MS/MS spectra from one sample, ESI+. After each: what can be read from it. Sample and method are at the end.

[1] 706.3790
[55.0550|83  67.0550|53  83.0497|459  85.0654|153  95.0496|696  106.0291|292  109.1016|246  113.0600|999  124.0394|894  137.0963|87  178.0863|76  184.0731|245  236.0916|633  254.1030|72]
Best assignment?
Best ion formula, uncertain: C37H56NO12+. Eluted at 15.7 min.
Annotated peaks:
m/z 55.0550 C4H7+
m/z 67.0550 C5H7+
m/z 83.0497 C5H7O+
m/z 85.0654 C5H9O+
m/z 95.0496 C6H7O+
m/z 106.0291 C6H4NO+
m/z 109.1016 C8H13+
m/z 113.0600 C6H9O2+
m/z 124.0394 C6H6NO2+
m/z 137.0963 C9H13O+
m/z 178.0863 C10H12NO2+
m/z 184.0731 C9H12O4+•
m/z 254.1030 C12H16NO5+

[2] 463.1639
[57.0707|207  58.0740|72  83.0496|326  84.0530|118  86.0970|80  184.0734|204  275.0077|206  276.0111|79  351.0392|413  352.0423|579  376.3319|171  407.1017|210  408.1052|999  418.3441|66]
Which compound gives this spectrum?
By mass alone: 86.0970 C5H12N+, 83.0496 C5H7O+, 57.0707 C4H9+. Formula: undetermined. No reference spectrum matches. Eluted at 14.8 min.

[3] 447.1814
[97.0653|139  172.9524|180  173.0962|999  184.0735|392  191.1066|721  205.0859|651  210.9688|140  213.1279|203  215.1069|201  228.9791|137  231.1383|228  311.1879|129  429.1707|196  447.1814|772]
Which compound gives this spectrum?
By mass alone: 97.0653 C6H9O+. Formula: undetermined. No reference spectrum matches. Eluted at 15.2 min.

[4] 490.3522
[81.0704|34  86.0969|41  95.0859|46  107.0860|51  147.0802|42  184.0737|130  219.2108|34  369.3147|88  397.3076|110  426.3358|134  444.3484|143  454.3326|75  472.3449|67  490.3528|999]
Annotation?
Precursor loses H2O to 472.3449, 2 H2O to 454.3326, CH2O2 to 444.3484. By mass alone: 107.0860 C8H11+, 95.0859 C7H11+, 86.0969 C5H12N+, 81.0704 C6H9+. Formula: undetermined. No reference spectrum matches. Eluted at 16.6 min.

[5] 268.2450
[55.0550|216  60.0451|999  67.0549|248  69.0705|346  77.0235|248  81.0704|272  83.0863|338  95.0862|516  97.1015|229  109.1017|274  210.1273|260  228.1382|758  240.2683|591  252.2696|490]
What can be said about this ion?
By mass alone: 67.0549 C5H7+, 60.0451 C2H6NO+, 55.0550 C4H7+. Formula: undetermined. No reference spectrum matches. Eluted at 14.6 min.

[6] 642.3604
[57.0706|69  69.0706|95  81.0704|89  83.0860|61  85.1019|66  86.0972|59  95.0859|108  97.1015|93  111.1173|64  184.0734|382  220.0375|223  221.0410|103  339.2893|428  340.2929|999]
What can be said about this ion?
By mass alone: 111.1173 C8H15+, 97.1015 C7H13+, 95.0859 C7H11+, 86.0972 C5H12N+, 85.1019 C6H13+, 83.0860 C6H11+, 81.0704 C6H9+, 69.0706 C5H9+, 57.0706 C4H9+. Formula: undetermined. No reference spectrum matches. Eluted at 16.0 min.

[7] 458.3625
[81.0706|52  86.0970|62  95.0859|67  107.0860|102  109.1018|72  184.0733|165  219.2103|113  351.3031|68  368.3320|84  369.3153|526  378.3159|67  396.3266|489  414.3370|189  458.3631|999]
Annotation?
Tentative formulas, best first: C29H48NO3+, score 0.83. The first would be C29H47NO3 as [M+H]+. Assuming C29H48NO3+: main product ions: 414.3370 C27H44NO2+, 396.3266 C27H42NO+, 378.3159 C27H40N+, 369.3153 C26H41O+, 368.3320 C26H42N+, 109.1018 C8H13+, 107.0860 C8H11+, 95.0859 C7H11+, 86.0970 C5H12N+, 81.0706 C6H9+. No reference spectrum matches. Eluted at 16.7 min.

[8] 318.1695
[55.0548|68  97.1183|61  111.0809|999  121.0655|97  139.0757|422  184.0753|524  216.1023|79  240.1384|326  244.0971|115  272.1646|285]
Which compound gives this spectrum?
Precursor loses CH2O2 to 272.1646. By mass alone: 121.0655 C8H9O+, 111.0809 C7H11O+, 55.0548 C4H7+. Formula: undetermined. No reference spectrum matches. Eluted at 14.2 min.

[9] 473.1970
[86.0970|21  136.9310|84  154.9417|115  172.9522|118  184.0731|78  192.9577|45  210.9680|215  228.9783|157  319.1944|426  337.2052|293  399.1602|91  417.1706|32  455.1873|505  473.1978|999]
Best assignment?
Precursor loses H2O to 455.1873. Tentative formulas, best first: C23H35Cl2N2O4+, score 0.20. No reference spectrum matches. Eluted at 15.4 min.

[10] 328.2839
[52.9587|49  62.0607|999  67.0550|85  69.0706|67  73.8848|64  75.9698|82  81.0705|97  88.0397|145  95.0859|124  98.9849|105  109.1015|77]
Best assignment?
A weak lead: NAE 17:1;O, C19H37NO3, [M+H]+. Eluted at 16.2 min.
Annotated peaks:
m/z 62.0607 C2H8NO+
m/z 67.0550 C5H7+
m/z 69.0706 C5H9+
m/z 81.0705 C6H9+
m/z 88.0397 C3H6NO2+
m/z 95.0859 C7H11+
m/z 109.1015 C8H13+

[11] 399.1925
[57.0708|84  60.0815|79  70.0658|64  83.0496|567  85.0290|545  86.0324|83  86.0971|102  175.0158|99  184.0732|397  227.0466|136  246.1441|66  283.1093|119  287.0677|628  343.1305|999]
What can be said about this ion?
Precursor loses C4H8 to 343.1305. By mass alone: 86.0971 C5H12N+, 85.0290 C4H5O2+, 83.0496 C5H7O+, 70.0658 C4H8N+, 60.0815 C3H10N+. Tentative formulas, best first: C22H27N2O5+, score 0.24. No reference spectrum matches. Eluted at 15.8 min.

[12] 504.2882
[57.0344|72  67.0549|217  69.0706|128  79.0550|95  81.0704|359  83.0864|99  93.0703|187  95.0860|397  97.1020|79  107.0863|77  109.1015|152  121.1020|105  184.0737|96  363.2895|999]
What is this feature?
By mass alone: 121.1020 C9H13+, 109.1015 C8H13+, 107.0863 C8H11+, 97.1020 C7H13+, 95.0860 C7H11+, 93.0703 C7H9+, 83.0864 C6H11+, 81.0704 C6H9+, 79.0550 C6H7+, 69.0706 C5H9+, 67.0549 C5H7+. Formula: undetermined. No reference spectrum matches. Eluted at 14.9 min.

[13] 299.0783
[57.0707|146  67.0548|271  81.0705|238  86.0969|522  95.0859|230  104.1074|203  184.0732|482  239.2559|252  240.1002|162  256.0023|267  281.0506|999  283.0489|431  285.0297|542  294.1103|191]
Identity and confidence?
By mass alone: 95.0859 C7H11+, 86.0969 C5H12N+, 81.0705 C6H9+, 67.0548 C5H7+, 57.0707 C4H9+. Formula: undetermined. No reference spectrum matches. Eluted at 14.8 min.

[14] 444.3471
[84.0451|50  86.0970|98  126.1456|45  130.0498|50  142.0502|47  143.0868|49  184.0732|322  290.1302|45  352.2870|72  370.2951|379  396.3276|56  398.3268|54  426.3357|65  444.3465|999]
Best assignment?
By mass alone: 142.0502 C6H8NO3+, 130.0498 C5H8NO3+, 86.0970 C5H12N+, 84.0451 C4H6NO+. Formula: undetermined. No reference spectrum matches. Eluted at 16.8 min.

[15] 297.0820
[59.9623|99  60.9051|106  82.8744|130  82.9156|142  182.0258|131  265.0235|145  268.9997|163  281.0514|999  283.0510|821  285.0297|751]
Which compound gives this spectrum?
Reads as iron adduct ion (FeC10H25O4S+). Eluted at 16.9 min.

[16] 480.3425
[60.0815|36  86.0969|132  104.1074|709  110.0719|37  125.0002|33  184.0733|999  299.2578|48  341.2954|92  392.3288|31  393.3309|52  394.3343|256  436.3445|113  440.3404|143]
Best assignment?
By mass alone: 104.1074 C5H14NO+, 86.0969 C5H12N+. Formula: undetermined. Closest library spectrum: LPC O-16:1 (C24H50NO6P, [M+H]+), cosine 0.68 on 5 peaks; too weak to name it. Eluted at 15.7 min.

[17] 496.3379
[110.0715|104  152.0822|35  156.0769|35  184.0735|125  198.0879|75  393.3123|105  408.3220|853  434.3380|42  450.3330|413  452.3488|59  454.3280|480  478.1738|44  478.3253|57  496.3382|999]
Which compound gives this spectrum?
Precursor loses C2H2O to 454.3280, CH2O2 to 450.3330. Tentative formulas, best first: C26H46N3O6+, score 0.83. The first would be C26H45N3O6 as [M+H]+. Assuming C26H46N3O6+: main product ions: 454.3280 C24H44N3O5+, 452.3488 C25H46N3O4+, 450.3330 C25H44N3O4+, 434.3380 C25H44N3O3+, 393.3123 C23H41N2O3+, 198.0879 C8H12N3O3+, 156.0769 C6H10N3O2+, 152.0822 C7H10N3O+, 110.0715 C5H8N3+. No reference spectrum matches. Eluted at 14.8 min.

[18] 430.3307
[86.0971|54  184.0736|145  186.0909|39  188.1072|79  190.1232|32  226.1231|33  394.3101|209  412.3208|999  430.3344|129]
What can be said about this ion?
The ion is C27H44NO3+. Eluted at 16.2 min.

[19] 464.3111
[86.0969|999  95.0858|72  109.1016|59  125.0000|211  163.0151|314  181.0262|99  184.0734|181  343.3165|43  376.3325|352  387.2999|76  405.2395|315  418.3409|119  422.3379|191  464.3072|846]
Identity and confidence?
Precursor loses C3H9N to 405.2395. By mass alone: 109.1016 C8H13+, 95.0858 C7H11+, 86.0969 C5H12N+. Tentative formulas, best first: C25H42N3O5+, score 0.09. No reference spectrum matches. Eluted at 15.5 min.

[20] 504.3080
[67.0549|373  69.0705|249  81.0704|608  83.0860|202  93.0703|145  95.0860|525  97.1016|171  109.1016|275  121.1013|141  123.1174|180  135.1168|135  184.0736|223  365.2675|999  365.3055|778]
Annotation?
Best ion formula, uncertain: C25H47NO7P+. Likely class: Glycerophospholipids. This ion alone may not settle the call. Eluted at 16.3 min.
Annotated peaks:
m/z 67.0549 C5H7+
m/z 69.0705 C5H9+
m/z 81.0704 C6H9+
m/z 83.0860 C6H11+
m/z 93.0703 C7H9+
m/z 95.0860 C7H11+
m/z 97.1016 C7H13+
m/z 109.1016 C8H13+
m/z 121.1013 C9H13+
m/z 123.1174 C9H15+
m/z 135.1168 C10H15+
m/z 184.0736 C5H15NO4P+
m/z 365.3055 C23H41O3+

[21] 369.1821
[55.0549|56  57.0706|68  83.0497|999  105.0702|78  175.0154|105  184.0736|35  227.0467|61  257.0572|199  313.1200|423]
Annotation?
Best ion formula, uncertain: C19H30O5P+. Eluted at 15.1 min.
Candidates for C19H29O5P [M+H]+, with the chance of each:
CC(C)(C)c1ccc(OP2(=O)OCC3(COC3)CO2)c(C(C)(C)C)c1 (in silico) (14%)
something else (86%)
Annotated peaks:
m/z 55.0549 C4H7+
m/z 57.0706 C4H9+
m/z 83.0497 C5H7O+
m/z 105.0702 C8H9+
m/z 175.0154 C6H8O4P+
m/z 227.0467 C10H12O4P+
m/z 313.1200 C15H22O5P+

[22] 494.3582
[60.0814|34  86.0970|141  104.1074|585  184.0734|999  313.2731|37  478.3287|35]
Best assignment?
Likely the lipid LPC O-17:1 (C25H52NO6P, [M+H]+). Eluted at 16.4 min.
Annotated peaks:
m/z 86.0970 C5H12N+
m/z 104.1074 C5H14NO+
m/z 184.0734 C5H15NO4P+

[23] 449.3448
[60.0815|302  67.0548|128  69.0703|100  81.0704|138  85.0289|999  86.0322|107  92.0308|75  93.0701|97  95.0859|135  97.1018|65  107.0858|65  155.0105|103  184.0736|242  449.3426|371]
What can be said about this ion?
The ion is C27H46NO4+. The selected precursor is its M+1 isotope peak. Eluted at 16.1 min.

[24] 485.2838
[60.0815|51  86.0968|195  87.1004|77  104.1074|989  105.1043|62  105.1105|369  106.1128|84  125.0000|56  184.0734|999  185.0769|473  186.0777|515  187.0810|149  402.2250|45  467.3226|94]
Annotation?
By mass alone: 104.1074 C5H14NO+, 86.0968 C5H12N+, 60.0815 C3H10N+. Formula: undetermined. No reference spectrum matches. Eluted at 15.5 min.

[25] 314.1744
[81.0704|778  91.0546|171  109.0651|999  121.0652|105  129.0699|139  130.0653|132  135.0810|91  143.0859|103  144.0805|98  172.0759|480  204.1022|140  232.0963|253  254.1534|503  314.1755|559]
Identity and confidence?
Best ion formula, uncertain: C19H24NO3+. Eluted at 14.7 min.
Annotated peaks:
m/z 81.0704 C6H9+
m/z 91.0546 C7H7+
m/z 109.0651 C7H9O+
m/z 121.0652 C8H9O+
m/z 129.0699 C10H9+
m/z 130.0653 C9H8N+
m/z 135.0810 C9H11O+
m/z 143.0859 C11H11+
m/z 144.0805 C10H10N+
m/z 172.0759 C11H10NO+
m/z 204.1022 C12H14NO2+
m/z 314.1755 precursor

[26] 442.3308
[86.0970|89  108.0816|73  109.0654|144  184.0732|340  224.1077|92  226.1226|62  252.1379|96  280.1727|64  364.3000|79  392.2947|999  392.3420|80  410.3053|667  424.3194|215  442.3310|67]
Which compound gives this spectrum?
Precursor loses CH4O to 410.3053. Tentative formulas, best first: C21H49NO6P+, score 0.68. Assuming C21H49NO6P+: fragment formulas: 424.3194 C21H47NO5P+, 410.3053 C20H45NO5P+, 392.2947 C20H43NO4P+, 364.3000 C19H43NO3P+, 184.0732 C5H15NO4P+, 109.0654 C7H9O+, 108.0816 C7H10N+, 86.0970 C5H12N+. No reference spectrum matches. Eluted at 16.0 min.

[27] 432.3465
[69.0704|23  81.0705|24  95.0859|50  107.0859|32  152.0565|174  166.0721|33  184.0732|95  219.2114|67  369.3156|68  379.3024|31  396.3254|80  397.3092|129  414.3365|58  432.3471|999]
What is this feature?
By mass alone: 107.0859 C8H11+, 95.0859 C7H11+, 81.0705 C6H9+, 69.0704 C5H9+. Formula: undetermined. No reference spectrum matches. Eluted at 16.0 min.

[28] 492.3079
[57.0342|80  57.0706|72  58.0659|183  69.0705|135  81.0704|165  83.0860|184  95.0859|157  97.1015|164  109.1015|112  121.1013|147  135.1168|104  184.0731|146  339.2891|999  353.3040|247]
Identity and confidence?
By mass alone: 135.1168 C10H15+, 121.1013 C9H13+, 109.1015 C8H13+, 97.1015 C7H13+, 95.0859 C7H11+, 83.0860 C6H11+, 81.0704 C6H9+, 69.0705 C5H9+, 58.0659 C3H8N+, 57.0706 C4H9+, 57.0342 C3H5O+. Formula: undetermined. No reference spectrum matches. Eluted at 16.6 min.

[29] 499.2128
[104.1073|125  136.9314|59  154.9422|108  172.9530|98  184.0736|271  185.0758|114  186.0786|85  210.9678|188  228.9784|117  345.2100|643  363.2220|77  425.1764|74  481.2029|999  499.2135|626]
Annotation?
Precursor loses H2O to 481.2029. By mass alone: 104.1073 C5H14NO+. Formula: undetermined. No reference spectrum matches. Eluted at 16.3 min.

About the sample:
Source: Caenorhabditis elegans
Mass spectrometer: Q Exactive HF
Run details: method: MS2 acquisition: inc1; genotype: wild type (N2); material: worm body (endo-metabolome)
Project: Modular metabolite assembly in C. elegans depends on carboxylesterases and formation of lysosome-related organelles
